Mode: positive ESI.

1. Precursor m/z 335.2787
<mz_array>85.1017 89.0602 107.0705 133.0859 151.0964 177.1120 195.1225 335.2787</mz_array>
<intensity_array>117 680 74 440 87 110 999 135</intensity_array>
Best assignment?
By mass alone: 107.0705 C4H11O3+, 89.0602 C4H9O2+, 85.1017 C6H13+. Often a marker: 89.0602 (polyethylene glycol unit); isomers are possible. Retention 6.6 min.

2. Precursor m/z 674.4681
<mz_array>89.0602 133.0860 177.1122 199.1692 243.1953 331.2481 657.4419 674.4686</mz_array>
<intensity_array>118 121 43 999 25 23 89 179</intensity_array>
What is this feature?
By mass alone: 89.0602 C4H9O2+. Retention 6.5 min.

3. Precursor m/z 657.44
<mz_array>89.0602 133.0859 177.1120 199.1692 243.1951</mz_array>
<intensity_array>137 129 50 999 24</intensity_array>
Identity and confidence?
By mass alone: 89.0602 C4H9O2+. Retention 6.4 min.

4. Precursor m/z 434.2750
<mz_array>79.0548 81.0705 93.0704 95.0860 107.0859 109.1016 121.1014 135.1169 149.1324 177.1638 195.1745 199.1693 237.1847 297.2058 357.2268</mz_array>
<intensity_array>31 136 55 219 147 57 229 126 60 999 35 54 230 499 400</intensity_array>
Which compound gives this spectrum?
By mass alone: 149.1324 C11H17+, 135.1169 C10H15+, 121.1014 C9H13+, 109.1016 C8H13+, 107.0859 C8H11+, 95.0860 C7H11+, 93.0704 C7H9+, 81.0705 C6H9+. Retention 6.5 min.

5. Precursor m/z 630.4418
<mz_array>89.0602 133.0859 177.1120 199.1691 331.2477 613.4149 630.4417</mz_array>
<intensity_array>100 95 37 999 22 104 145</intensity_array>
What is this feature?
By mass alone: 89.0602 C4H9O2+. Retention 6.4 min.

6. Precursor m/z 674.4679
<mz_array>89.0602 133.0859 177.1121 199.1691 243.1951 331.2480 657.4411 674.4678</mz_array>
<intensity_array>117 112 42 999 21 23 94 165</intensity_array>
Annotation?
By mass alone: 89.0602 C4H9O2+. Retention 6.4 min.

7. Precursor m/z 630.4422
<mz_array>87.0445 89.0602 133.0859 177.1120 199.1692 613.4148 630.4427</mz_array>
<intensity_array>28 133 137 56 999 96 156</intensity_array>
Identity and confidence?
By mass alone: 89.0602 C4H9O2+. Retention 6.6 min.

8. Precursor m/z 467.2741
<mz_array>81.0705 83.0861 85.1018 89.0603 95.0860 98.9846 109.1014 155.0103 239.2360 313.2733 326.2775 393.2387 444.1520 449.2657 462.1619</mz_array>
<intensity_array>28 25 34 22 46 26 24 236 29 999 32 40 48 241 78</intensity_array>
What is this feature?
No annotation. Retention 6.5 min.

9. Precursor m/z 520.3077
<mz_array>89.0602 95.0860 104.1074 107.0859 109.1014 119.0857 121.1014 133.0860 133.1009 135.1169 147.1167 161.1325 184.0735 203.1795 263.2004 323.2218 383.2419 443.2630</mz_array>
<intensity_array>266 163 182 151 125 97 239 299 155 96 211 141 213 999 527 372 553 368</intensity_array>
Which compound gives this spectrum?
By mass alone: 161.1325 C12H17+, 147.1167 C11H15+, 121.1014 C9H13+, 109.1014 C8H13+, 107.0859 C8H11+, 104.1074 C5H14NO+, 95.0860 C7H11+, 89.0602 C4H9O2+. Often a marker: 104.1074 (choline), 89.0602 (polyethylene glycol unit); isomers are possible. Retention 6.4 min.

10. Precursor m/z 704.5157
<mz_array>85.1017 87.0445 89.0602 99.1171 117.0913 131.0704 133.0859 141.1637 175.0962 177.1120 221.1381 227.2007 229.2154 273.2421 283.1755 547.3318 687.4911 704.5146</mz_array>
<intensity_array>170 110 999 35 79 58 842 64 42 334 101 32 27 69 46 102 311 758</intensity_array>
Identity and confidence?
By mass alone: 141.1637 C10H21+, 117.0913 C6H13O2+, 89.0602 C4H9O2+, 87.0445 C4H7O2+, 85.1017 C6H13+. Often a marker: 89.0602 (polyethylene glycol unit); isomers are possible. Retention 6.5 min.

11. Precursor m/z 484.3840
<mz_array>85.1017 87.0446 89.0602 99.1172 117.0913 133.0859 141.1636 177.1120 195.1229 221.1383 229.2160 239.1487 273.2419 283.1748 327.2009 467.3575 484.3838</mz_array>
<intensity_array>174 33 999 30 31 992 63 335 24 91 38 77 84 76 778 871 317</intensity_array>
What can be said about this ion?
By mass alone: 141.1636 C10H21+, 89.0602 C4H9O2+, 85.1017 C6H13+. Often a marker: 89.0602 (polyethylene glycol unit); isomers are possible. Retention 6.6 min.

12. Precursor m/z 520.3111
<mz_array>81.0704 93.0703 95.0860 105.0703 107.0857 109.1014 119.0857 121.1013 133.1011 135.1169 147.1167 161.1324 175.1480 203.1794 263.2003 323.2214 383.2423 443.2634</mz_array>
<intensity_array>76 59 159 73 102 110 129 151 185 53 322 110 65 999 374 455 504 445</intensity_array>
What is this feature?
By mass alone: 161.1324 C12H17+, 147.1167 C11H15+, 121.1013 C9H13+, 119.0857 C9H11+, 109.1014 C8H13+, 107.0857 C8H11+, 95.0860 C7H11+, 81.0704 C6H9+. Retention 6.5 min.

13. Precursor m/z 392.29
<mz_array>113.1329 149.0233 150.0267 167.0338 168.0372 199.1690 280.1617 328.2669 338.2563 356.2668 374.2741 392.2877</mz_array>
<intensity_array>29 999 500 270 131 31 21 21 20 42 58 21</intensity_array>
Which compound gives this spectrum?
[M+H]+ of C24H38O4; a weak lead is 12-Ketolithocholic acid, CC(CCC(=O)O)C1CCC2C3CCC4CC(O)CCC4(C)C3CC(=O)C12C or something close to it. Likely class: Steroids and steroid derivatives. What was isolated is the M+1 isotope of that ion. Retention 6.2 min.

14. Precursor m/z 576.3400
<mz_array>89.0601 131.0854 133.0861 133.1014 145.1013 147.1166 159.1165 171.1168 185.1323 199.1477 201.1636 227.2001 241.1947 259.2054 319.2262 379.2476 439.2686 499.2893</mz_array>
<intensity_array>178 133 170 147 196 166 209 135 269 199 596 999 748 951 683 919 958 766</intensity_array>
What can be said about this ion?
By mass alone: 171.1168 C13H15+, 159.1165 C12H15+, 147.1166 C11H15+, 145.1013 C11H13+, 131.0854 C10H11+, 89.0601 C4H9O2+. Often a marker: 89.0601 (polyethylene glycol unit); isomers are possible. Retention 6.2 min.

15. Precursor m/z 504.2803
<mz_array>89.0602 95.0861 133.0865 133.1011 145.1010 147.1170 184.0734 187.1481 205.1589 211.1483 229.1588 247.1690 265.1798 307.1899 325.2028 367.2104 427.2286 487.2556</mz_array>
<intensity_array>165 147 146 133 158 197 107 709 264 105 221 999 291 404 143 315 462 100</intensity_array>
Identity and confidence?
By mass alone: 147.1170 C11H15+, 145.1010 C11H13+, 95.0861 C7H11+, 89.0602 C4H9O2+. Often a marker: 89.0602 (polyethylene glycol unit); isomers are possible. Retention 6.2 min.

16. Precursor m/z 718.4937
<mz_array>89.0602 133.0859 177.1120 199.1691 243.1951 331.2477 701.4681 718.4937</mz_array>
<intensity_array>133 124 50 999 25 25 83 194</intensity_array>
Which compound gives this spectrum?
By mass alone: 89.0602 C4H9O2+. Retention 6.4 min.

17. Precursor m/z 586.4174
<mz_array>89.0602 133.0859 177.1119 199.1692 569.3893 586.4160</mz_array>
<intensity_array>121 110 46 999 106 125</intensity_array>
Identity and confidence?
By mass alone: 89.0602 C4H9O2+. Retention 6.6 min.

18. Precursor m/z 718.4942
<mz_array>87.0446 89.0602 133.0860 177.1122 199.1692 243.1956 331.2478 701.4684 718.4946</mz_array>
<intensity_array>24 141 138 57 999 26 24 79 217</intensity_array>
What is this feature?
By mass alone: 89.0602 C4H9O2+. Retention 6.5 min.

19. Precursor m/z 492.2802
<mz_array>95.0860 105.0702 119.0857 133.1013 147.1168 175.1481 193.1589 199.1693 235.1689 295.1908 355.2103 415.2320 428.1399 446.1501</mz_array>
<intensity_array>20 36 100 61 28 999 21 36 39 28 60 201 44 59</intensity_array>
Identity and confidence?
By mass alone: 119.0857 C9H11+. Retention 6.2 min.

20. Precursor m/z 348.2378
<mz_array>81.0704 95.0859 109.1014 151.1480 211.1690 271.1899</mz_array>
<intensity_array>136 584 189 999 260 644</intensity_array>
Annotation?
By mass alone: 151.1480 C11H19+, 109.1014 C8H13+, 95.0859 C7H11+, 81.0704 C6H9+. Retention 6.6 min.

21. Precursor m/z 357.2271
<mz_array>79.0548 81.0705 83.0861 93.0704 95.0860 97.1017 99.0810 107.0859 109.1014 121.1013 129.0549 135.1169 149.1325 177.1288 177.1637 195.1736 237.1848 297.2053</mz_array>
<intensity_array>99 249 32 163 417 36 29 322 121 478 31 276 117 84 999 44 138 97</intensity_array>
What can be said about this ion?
By mass alone: 149.1325 C11H17+, 135.1169 C10H15+, 121.1013 C9H13+, 109.1014 C8H13+, 107.0859 C8H11+, 95.0860 C7H11+, 93.0704 C7H9+, 81.0705 C6H9+. Retention 6.5 min.

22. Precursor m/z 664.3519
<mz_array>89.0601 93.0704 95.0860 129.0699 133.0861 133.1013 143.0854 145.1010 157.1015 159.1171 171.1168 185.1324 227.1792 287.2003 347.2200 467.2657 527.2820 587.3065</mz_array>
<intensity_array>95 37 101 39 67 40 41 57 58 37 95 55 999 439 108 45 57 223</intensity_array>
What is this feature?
By mass alone: 171.1168 C13H15+, 157.1015 C12H13+, 145.1010 C11H13+, 95.0860 C7H11+, 89.0601 C4H9O2+. Retention 6.5 min.

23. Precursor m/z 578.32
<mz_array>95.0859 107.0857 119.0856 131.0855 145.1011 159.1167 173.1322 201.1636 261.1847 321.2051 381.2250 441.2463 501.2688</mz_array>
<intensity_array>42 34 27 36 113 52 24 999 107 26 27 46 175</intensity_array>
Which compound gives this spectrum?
By mass alone: 159.1167 C12H15+, 145.1011 C11H13+. Retention 6.3 min.

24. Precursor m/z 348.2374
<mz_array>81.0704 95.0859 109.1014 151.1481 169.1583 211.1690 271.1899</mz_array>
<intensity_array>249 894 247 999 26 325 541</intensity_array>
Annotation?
By mass alone: 151.1481 C11H19+, 109.1014 C8H13+, 95.0859 C7H11+, 81.0704 C6H9+. Retention 6.4 min.

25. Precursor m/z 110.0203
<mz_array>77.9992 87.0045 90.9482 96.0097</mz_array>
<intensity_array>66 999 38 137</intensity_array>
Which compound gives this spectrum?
Probably not a sample metabolite as such: magnesium adduct ion, MgC2H4N3O+. Retention 6.6 min.

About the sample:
Sample origin: Homo sapiens
MS platform: Q Exactive
Study design: Fecal samples from participants of a citizen-science gut microbiome project (American Gut and UK gut) were analysed by mass spectrometry.
Run details: method: Q Exactive; material: feces
Dataset: AMG SeedGrant
